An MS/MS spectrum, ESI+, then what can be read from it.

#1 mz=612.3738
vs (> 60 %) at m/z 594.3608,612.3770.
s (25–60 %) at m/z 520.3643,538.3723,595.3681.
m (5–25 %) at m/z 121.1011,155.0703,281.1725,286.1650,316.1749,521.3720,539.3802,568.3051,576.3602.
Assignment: Neutral losses: H2O to 594.3608, C2H2O3 to 538.3723. Low-mass fragments fit 121.1011 C9H13+. Formula: undetermined. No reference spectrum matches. RT = 8.0 min

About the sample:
Source given for the study: environmental samples
Mass spectrometer: LTQ Orbitrap Elite
Study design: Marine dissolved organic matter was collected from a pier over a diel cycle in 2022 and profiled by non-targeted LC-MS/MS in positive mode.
Setting: coastal pier, diel sampling
Method: positive mode DDA LC-MS/MS, LTQ Orbitrap Elite
Extract: PPL solid-phase extraction
Material: seawater dissolved organic matter
Project: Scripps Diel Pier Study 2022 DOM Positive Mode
Tags: DOM, Non-targeted LC-MS/MS, marine, diel
MassIVE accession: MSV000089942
